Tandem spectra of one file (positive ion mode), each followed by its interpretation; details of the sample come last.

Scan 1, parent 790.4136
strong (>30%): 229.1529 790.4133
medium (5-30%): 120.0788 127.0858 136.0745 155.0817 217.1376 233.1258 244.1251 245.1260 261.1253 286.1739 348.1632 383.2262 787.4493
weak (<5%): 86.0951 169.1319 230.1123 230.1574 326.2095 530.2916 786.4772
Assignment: [M+H]+ of C41H55N7O9; probably CCC(C)C(NC(=O)C1CCCN1C(=O)CNC(=O)C1CCCN1C(=O)C(Cc1ccccc1)NC(=O)C1CCCN1C(=O)C(N)Cc1ccc(O)cc1)C(=O)O or a near isomer. Observed at 166 s.
Peak assignments: 790.4133: C41H56N7O9+ (precursor) | 326.2095: C21H28NO2+ | 261.1253: C19H17O+ | 245.1260: C14H17N2O2+ | 244.1251: C5H18N5O6+ | 229.1529: C11H21N2O3+ | 169.1319: C9H17N2O+ | 155.0817: C7H11N2O2+ | 136.0745: C8H10NO+ | 127.0858: C6H11N2O+ | 120.0788: C8H10N+ | 86.0951: C5H12N+
Structure candidates for C41H55N7O9 [M+H]+, most likely first: 0.72 CCC(C)C(NC(=O)C1CCCN1C(=O)CNC(=O)C1CCCN1C(=O)C(Cc1ccccc1)NC(=O)C1CCCN1C(=O)C(N)Cc1ccc(O)cc1)C(=O)O | 0.28 other

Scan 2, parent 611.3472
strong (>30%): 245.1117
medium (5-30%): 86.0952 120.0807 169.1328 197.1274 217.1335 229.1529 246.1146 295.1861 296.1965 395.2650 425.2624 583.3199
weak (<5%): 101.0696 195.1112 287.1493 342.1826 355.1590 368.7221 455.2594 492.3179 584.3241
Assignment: By mass alone: 120.0807 C8H10N+, 86.0952 C5H12N+. Observed at 169 s.

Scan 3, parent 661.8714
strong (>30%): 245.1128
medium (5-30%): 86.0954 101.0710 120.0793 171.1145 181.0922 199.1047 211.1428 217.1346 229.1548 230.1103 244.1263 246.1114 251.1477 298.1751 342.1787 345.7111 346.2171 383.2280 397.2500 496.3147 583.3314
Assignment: By mass alone: 101.0710 C4H9N2O+, 86.0954 C5H12N+. Commonly read as 86.0954 (leucine or isoleucine immonium), though other structures fit. Observed at 170 s.

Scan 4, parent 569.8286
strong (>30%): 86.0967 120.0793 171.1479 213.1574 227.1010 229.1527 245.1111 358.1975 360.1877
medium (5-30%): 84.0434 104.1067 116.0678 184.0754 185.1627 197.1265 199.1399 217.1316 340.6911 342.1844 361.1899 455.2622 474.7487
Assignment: By mass alone: 104.1067 C5H14NO+, 86.0967 C5H12N+, 84.0434 C4H6NO+. Commonly read as 104.1067 (choline), 84.0434 (glutamate or glutamine fragment), though other structures fit. Observed at 171 s.

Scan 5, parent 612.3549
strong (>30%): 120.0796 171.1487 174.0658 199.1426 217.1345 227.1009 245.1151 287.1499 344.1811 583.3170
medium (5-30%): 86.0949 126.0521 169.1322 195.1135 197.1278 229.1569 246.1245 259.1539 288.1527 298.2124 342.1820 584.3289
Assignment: By mass alone: 120.0796 C8H10N+, 86.0949 C5H12N+. Commonly read as 120.0796 (phenylalanine immonium), 86.0949 (leucine or isoleucine immonium), though other structures fit. Observed at 171 s.

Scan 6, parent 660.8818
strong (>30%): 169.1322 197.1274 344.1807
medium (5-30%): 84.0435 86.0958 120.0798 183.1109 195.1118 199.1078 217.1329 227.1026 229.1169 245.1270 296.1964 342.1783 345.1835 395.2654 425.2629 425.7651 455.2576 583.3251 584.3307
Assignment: By mass alone: 120.0798 C8H10N+, 86.0958 C5H12N+, 84.0435 C4H6NO+. Observed at 172 s.

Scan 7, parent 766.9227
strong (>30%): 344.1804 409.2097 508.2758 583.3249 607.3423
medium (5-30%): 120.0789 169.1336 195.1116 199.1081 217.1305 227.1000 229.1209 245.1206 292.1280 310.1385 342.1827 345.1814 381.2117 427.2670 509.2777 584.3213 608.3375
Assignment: By mass alone: 169.1336 C9H17N2O+. Observed at 181 s.

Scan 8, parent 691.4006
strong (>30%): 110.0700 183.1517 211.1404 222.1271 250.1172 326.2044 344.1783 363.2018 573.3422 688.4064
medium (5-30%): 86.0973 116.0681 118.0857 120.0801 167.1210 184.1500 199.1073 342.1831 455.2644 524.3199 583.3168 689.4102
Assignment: By mass alone: 120.0801 C8H10N+, 118.0857 C5H12NO2+. Commonly read as 120.0801 (phenylalanine immonium), though other structures fit. Observed at 181 s.

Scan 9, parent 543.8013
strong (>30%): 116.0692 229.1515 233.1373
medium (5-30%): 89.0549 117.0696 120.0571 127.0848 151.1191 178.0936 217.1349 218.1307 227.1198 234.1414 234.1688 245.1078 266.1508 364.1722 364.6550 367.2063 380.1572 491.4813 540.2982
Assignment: By mass alone: 116.0692 C5H10NO2+. Observed at 183 s.

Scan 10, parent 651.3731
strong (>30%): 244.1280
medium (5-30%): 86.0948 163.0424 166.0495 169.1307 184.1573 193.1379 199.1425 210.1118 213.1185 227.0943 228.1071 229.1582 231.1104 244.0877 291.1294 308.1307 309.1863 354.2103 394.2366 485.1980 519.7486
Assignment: C31H51N6O9+; most likely C31H50N6O9 as [M+H]+. No structure assigned. This scan alone may not settle the call. Observed at 183 s.
Peak assignments: 485.1980: C19H29N6O9+ | 394.2366: C25H32NO3+ | 309.1863: C10H25N6O5+ | 244.1280: C10H18N3O4+ | 231.1104: C13H15N2O2+ | 229.1582: C16H21O+ | 213.1185: C5H17N4O5+ | 210.1118: C11H16NO3+ | 199.1425: C10H19N2O2+ | 166.0495: C8H8NO3+ | 86.0948: C5H12N+

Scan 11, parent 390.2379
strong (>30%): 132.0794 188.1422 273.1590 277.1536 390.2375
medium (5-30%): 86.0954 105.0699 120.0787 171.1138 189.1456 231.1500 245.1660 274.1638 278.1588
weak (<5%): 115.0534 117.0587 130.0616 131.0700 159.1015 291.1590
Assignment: Best ion formula, uncertain: C21H32N3O4+. Observed at 183 s.
Peak assignments: 390.2375: C21H32N3O4+ (precursor) | 277.1536: C15H21N2O3+ | 273.1590: C16H21N2O2+ | 188.1422: C13H18N+ | 159.1015: C8H15O3+ | 132.0794: C9H10N+ | 131.0700: C6H11O3+ | 115.0534: C9H7+ | 105.0699: C8H9+ | 86.0954: C5H12N+

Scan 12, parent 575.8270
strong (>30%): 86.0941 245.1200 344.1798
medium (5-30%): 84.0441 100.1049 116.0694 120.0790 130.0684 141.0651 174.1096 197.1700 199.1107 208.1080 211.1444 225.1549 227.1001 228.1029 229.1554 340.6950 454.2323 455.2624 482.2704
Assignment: By mass alone: 116.0694 C5H10NO2+, 84.0441 C4H6NO+. Commonly read as 84.0441 (glutamate or glutamine fragment), though other structures fit. Observed at 184 s.

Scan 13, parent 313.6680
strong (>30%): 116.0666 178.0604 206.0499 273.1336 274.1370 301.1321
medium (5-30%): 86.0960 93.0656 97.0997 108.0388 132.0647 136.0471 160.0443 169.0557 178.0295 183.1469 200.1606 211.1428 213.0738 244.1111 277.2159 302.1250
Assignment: By mass alone: 97.0997 C7H13+, 86.0960 C5H12N+. Observed at 189 s.

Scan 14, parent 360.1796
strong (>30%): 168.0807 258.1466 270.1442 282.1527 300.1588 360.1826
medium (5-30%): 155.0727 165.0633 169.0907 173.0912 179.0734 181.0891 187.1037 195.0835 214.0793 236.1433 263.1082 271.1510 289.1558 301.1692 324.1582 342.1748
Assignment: Precursor loses 2 H2O to 324.1582, C2H4O2 to 300.1588. Observed at 190 s.

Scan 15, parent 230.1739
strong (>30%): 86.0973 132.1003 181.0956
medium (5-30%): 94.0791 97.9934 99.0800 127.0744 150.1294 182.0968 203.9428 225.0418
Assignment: C12H24NO3+; most likely C12H23NO3 as [M+H]+. No structure assigned. This scan alone may not settle the call. Observed at 191 s.
Peak assignments: 132.1003: C6H14NO2+ | 127.0744: C7H11O2+ | 99.0800: C6H11O+

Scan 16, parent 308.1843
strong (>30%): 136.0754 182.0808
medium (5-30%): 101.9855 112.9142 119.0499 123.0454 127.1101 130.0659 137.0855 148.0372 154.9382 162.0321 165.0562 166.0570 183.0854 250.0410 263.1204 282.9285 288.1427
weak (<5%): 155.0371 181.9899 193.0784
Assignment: Tentatively Tyr-C8:0, CCCCCCCC(=O)NC(Cc1ccc(O)cc1)C(=O)O or a related isomer (C17H25NO4, [M+H]+). This scan alone may not settle the call. Observed at 193 s.
Peak assignments: 182.0808: C9H12NO3+ | 165.0562: C12H7N+• | 148.0372: C8H6NO2+ | 136.0754: C8H10NO+ | 127.1101: C8H15O+
Structure candidates for C17H25NO4 [M+H]+, most likely first: 0.32 Tyr-C8:0, CCCCCCCC(=O)NC(Cc1ccc(O)cc1)C(=O)O | 0.68 other

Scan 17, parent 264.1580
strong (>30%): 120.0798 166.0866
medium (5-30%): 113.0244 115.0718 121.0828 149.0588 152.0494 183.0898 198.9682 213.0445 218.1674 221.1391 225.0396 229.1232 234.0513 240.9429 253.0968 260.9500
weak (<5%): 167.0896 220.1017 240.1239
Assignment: C15H22NO3+; most likely C15H21NO3 as [M+H]+. No structure assigned. This scan alone may not settle the call. Observed at 196 s.
Peak assignments: 149.0588: C9H9O2+ | 120.0798: C8H10N+
Structure candidates for C15H21NO3 [M+H]+, most likely first: 0.17 Phe-C6:0, CCCCCC(=O)NC(Cc1ccccc1)C(=O)O | 0.09 2-(4-methylpentanoylamino)-3-phenylpropanoic acid, CC(C)CCC(=O)NC(Cc1ccccc1)C(=O)O | 0.74 other

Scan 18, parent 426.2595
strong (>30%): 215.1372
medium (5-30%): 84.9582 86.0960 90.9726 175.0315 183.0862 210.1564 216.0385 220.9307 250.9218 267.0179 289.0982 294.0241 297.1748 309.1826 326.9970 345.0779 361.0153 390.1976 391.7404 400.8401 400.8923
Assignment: Best ion formula, uncertain: C21H36N3O6+. This scan alone may not settle the call. Much of the strong signal is not assigned to this ion. Observed at 198 s.

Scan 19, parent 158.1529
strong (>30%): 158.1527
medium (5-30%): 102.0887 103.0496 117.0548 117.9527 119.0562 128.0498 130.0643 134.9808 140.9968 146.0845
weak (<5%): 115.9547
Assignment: Best ion formula, uncertain: C9H20NO+. This scan alone may not settle the call. Observed at 201 s.

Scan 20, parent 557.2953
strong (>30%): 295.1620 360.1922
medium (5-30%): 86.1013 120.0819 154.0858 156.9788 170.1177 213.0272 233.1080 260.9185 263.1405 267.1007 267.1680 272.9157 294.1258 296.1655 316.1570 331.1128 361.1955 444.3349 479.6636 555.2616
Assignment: Best ion formula, uncertain: C29H41N4O7+. This scan alone may not settle the call. Observed at 203 s.
Peak assignments: 295.1620: C15H23N2O4+ | 267.1680: C14H23N2O3+ | 267.1007: C17H15O3+ | 263.1405: C19H19O+ | 170.1177: C9H16NO2+ | 154.0858: C8H12NO2+

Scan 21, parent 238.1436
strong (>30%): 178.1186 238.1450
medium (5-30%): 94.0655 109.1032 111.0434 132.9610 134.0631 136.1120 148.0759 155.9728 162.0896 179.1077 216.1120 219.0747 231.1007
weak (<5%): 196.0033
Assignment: By mass alone: 136.1120 C9H14N+, 94.0655 C6H8N+. Observed at 204 s.

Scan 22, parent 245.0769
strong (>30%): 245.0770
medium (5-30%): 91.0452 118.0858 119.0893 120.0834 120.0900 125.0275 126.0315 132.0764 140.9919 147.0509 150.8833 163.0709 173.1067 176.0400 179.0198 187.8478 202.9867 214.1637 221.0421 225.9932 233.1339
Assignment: Best ion formula, uncertain: C12H14NaO4+. This scan alone may not settle the call. Observed at 210 s.

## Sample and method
Study organism: Homo sapiens
Mass spectrometer: maXis
Study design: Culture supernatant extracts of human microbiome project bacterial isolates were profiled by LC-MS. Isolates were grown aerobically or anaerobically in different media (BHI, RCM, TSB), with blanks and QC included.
Sample: extract: SPE, 100% methanol elution; method: C18 reverse phase, positive ESI, maXis Impact HD; medium: tryptic soy broth; material: culture supernatant; setting: anaerobic; strain: Selenomonas noxia F0398
Study: HMP cultures full set
Repository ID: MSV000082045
